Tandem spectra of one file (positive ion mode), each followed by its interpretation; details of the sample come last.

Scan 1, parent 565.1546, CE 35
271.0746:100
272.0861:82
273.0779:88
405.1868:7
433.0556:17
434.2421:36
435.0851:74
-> Ion formula probably C26H29O14+. A better scan would help confirm this. Elutes at 2785 s.

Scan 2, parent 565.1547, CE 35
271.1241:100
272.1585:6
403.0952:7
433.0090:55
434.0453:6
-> Ion formula probably C26H29O14+. A better scan would help confirm this. Much of the strong signal is not assigned to this ion. Elutes at 2783 s.

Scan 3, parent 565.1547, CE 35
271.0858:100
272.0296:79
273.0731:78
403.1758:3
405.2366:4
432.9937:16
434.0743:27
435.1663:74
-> The ion is C26H29O14+. A better scan would help confirm this. Elutes at 2784 s.

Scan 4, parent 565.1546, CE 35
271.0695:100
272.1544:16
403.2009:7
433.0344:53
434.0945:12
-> Ion formula probably C26H29O14+. A better scan would help confirm this. Much of the strong signal is not assigned to this ion. Elutes at 2781 s.

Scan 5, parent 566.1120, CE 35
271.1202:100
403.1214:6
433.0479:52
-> Candidate ion formulas, none certain: C16H30N3O15P2+ 0.20. The spectrum may be mixed. Elutes at 2765 s.

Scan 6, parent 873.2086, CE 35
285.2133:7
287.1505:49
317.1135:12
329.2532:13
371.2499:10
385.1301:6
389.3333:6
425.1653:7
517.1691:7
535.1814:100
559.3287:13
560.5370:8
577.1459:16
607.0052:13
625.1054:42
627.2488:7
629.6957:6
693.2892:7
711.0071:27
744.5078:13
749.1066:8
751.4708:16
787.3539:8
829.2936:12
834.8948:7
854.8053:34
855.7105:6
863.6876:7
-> Ion formula probably C40H41O22+. A better scan would help confirm this. Elutes at 2776 s.

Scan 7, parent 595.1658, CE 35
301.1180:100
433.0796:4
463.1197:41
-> The ion is C27H31O15+. A better scan would help confirm this. Much of the strong signal is not assigned to this ion. Elutes at 2787 s.

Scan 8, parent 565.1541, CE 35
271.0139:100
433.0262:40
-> Ion formula probably C26H29O14+. A better scan would help confirm this. Elutes at 2765 s.

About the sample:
Listed for the study as a whole: Petroselinum crispum, blank sample
Acquired on: LTQ-FT (Thermo Fisher Scientific)
Run details: cultivar: Paramount; organism: Petroselinum crispum; treatment: greenhouse grown, 34S labeled; tissue: shoot
Dataset: LC-MS analysis of parsley
